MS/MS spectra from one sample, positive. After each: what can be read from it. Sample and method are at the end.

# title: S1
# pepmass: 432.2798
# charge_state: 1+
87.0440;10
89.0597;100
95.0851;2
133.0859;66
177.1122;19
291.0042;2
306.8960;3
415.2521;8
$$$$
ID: [M+NH4]+ of C18H38O10, probably Nonaethylene glycol, OCCOCCOCCOCCOCCOCCOCCOCCOCCO. Retention time: 101 s.
Candidates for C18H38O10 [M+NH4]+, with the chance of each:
  0.87 Nonaethylene glycol, OCCOCCOCCOCCOCCOCCOCCOCCOCCO
  0.13 not listed
Peak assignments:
  87.0440: C4H7O2+
  89.0597: C4H9O2+
  177.1122: C8H17O4+
  415.2521: C18H39O10+ loss of NH3

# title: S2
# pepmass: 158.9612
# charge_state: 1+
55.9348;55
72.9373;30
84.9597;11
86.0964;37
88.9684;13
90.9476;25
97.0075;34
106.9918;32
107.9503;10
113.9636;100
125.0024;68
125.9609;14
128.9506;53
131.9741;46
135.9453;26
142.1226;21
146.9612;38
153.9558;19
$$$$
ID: Reads as inorganic or metal-containing ion. Retention time: 101 s.

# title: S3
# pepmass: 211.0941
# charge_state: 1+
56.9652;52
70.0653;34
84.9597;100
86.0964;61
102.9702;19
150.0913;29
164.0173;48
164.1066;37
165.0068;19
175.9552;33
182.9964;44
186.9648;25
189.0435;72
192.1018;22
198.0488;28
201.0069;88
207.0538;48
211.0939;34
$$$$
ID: Low-mass fragments fit 70.0653 C4H8N+. Often a marker: 70.0653 (proline immonium); isomers are possible. Retention time: 102 s.

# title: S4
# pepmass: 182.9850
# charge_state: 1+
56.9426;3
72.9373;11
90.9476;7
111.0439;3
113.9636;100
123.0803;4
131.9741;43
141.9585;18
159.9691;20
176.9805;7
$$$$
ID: Reads as inorganic or metal-containing ion. Retention time: 102 s.

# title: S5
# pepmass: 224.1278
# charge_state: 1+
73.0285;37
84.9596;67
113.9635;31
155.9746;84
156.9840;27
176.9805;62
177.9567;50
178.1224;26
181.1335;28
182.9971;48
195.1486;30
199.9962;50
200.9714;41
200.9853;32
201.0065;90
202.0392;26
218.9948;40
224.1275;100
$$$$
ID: Composition C12H18NO3+; not identified further. A better scan would help confirm this. Much of the strong signal is not assigned to this ion. Retention time: 102 s.

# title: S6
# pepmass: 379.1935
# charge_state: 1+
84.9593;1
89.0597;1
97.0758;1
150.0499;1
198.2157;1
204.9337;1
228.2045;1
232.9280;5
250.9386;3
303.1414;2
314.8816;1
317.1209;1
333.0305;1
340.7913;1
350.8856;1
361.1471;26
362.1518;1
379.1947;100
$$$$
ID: Composition C15H32NaO9+; not identified further. Another ion of the same compound would help confirm this. Retention time: 102 s.

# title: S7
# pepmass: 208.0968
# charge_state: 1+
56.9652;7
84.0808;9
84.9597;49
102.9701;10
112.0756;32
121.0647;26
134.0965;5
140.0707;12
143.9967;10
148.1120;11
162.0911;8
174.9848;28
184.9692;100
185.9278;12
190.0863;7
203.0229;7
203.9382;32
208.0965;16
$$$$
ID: Tentative composition C11H14NO3+. Much of the strong signal is not assigned to this ion. Retention time: 103 s.

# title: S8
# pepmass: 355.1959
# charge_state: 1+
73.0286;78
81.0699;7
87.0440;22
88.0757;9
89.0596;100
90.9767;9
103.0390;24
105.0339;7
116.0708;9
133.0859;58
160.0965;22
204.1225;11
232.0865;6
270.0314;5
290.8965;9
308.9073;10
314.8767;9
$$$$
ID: Ion C15H31O9+, likely [M+H]+ of C15H30O9; structure open. A better scan would help confirm this. Retention time: 103 s.
Candidates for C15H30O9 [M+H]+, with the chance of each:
  0.16 O=COCCOCCOCCOCCOCCOCCOCCO (in silico)
  0.84 not listed
Peak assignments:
  73.0286: C3H5O2+
  81.0699: C6H9+
  87.0440: C4H7O2+
  89.0596: C4H9O2+
  103.0390: C4H7O3+
  105.0339: C7H5O+

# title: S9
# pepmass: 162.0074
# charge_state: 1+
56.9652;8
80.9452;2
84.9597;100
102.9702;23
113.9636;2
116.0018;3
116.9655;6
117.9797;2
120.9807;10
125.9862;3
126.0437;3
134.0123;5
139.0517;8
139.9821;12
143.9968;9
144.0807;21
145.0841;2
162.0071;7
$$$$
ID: Reads as metal adduct ion. Retention time: 103 s.

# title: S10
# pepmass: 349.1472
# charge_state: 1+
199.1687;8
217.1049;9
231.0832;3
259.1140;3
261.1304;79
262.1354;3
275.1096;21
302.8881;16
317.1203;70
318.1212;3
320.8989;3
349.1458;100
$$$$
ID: Ion C13H26NaO9+, likely [M+Na]+ of C13H26O9; structure open. A better scan would help confirm this. Retention time: 104 s.
Peak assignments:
  217.1049: C8H18NaO5+
  231.0832: C8H16NaO6+
  261.1304: C10H22NaO6+ loss of C3H4O3
  275.1096: C10H20NaO7+ loss of C3H6O2
  317.1203: C12H22NaO8+ loss of CH4O
  349.1458: C13H26NaO9+ precursor

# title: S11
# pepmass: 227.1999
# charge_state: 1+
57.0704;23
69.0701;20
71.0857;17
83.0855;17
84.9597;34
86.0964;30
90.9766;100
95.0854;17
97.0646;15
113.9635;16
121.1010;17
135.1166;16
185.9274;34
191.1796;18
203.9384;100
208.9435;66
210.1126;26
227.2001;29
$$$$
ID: Neutral losses: 2 H2O to 191.1796. Low-mass fragments fit 97.0646 C6H9O+, 95.0854 C7H11+, 83.0855 C6H11+, 71.0857 C5H11+, 69.0701 C5H9+, 57.0704 C4H9+. Retention time: 104 s.

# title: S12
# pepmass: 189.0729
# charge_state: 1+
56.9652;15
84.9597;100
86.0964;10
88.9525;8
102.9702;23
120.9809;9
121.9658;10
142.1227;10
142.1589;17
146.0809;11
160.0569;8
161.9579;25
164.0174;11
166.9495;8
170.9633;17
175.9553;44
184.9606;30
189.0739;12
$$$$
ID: No annotation. Retention time: 104 s.

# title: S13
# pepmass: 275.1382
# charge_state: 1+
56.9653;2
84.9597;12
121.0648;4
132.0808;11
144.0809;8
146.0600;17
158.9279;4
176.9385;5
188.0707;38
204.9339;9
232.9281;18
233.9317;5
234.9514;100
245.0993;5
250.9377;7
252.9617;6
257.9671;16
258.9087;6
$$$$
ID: Tentative composition C15H19N2O3+. A better scan would help confirm this. Much of the strong signal is not assigned to this ion. Retention time: 104 s.

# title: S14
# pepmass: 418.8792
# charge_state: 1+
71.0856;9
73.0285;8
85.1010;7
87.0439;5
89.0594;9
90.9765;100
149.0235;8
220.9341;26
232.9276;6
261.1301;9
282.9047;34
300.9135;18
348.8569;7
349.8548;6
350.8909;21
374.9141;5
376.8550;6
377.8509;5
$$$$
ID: Reads as inorganic or metal-containing ion. Retention time: 104 s.

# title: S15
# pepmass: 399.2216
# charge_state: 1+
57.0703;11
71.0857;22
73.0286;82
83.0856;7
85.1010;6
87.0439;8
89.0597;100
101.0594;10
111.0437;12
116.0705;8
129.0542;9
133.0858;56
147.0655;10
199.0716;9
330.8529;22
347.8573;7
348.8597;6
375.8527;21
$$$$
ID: Tentative composition C17H35O10+. Retention time: 105 s.
Candidates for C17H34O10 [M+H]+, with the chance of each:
  0.36 O=C(O)CCOCCOCCOCCOCCOCCOCCOCCO
  0.64 not listed
Peak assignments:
  57.0703: C4H9+
  71.0857: C5H11+
  73.0286: C3H5O2+
  83.0856: C6H11+
  85.1010: C6H13+
  87.0439: C4H7O2+
  89.0597: C4H9O2+
  101.0594: C5H9O2+
  111.0437: C6H7O2+
  129.0542: C6H9O3+
  147.0655: C6H11O4+

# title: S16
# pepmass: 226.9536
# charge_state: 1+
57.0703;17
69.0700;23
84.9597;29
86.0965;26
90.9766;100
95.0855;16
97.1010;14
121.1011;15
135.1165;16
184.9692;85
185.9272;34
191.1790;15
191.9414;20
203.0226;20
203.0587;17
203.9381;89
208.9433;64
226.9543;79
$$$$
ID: Reads as inorganic or metal-containing ion. Retention time: 105 s.

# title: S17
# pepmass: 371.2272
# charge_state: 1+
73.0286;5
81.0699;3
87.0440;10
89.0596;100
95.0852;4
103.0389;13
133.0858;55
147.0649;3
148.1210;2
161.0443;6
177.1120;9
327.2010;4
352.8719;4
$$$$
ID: [M+H]+ of C16H34O9, probably Octaethylene glycol, OCCOCCOCCOCCOCCOCCOCCOCCO. Retention time: 106 s.
Candidates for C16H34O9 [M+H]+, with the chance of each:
  0.89 Octaethylene glycol, OCCOCCOCCOCCOCCOCCOCCOCCO
  0.11 not listed
Peak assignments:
  73.0286: C3H5O2+
  87.0440: C4H7O2+
  89.0596: C4H9O2+
  103.0389: C4H7O3+
  161.0443: C6H9O5+
  177.1120: C8H17O4+
  327.2010: C14H31O8+ loss of C2H4O

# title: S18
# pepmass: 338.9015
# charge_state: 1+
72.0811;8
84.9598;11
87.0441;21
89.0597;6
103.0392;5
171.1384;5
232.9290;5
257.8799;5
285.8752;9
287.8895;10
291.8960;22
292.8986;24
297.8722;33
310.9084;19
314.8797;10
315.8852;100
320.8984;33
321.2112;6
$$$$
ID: Reads as inorganic or metal-containing ion. Retention time: 107 s.

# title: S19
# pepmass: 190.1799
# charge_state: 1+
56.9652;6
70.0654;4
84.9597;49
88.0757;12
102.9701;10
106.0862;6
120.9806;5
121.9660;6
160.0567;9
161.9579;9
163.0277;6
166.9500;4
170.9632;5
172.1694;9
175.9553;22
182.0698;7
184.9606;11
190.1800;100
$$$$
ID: Tentative composition C10H24NO2+. Retention time: 107 s.

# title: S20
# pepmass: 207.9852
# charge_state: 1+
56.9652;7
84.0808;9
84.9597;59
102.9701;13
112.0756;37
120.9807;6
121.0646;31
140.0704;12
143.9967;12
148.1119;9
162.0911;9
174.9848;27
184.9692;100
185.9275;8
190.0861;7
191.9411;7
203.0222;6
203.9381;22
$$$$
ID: Probably not a sample metabolite as such: calcium adduct ion, CaC6H6N3OS+. Retention time: 108 s.

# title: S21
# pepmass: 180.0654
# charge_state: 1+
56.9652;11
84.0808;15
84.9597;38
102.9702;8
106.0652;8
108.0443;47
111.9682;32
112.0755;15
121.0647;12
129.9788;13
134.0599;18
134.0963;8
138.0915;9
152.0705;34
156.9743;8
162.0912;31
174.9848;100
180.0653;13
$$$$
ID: Tentative composition C9H10NO3+. Retention time: 108 s.

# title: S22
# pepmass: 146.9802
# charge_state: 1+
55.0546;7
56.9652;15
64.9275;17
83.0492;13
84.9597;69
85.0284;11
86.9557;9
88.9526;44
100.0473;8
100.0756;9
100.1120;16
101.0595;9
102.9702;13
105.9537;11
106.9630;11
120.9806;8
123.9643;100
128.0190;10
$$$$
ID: Reads as inorganic or metal-containing ion. A better scan would help confirm this. Retention time: 108 s.

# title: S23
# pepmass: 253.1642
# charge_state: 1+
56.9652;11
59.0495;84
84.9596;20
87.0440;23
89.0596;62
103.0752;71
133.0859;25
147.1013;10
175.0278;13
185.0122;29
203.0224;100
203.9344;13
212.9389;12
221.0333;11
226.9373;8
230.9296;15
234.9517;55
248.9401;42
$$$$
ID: Composition C11H25O6+; not identified further. Much of the strong signal is not assigned to this ion. Retention time: 109 s.

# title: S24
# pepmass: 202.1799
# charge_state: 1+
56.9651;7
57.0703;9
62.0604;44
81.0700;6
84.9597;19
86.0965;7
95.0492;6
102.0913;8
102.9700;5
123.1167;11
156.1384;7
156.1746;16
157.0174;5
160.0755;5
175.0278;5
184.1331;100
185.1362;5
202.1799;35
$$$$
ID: Ion C11H24NO2+, likely [M+H]+ of C11H23NO2; structure open. Retention time: 110 s.

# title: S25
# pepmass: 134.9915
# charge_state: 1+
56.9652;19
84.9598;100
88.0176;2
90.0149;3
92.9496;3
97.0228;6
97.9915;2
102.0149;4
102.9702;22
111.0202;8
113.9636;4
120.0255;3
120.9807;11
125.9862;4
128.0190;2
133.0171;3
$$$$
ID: Reads as inorganic or metal-containing ion. A better scan would help confirm this. Retention time: 110 s.

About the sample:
Species: Homo sapiens
MS platform: Q Exactive
Study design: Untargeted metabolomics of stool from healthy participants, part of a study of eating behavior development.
Extract: ethanol-water (9:1)
Clinical group: healthy
Method: C18 RP-UHPLC, Q Exactive, positive mode
Material: stool
Data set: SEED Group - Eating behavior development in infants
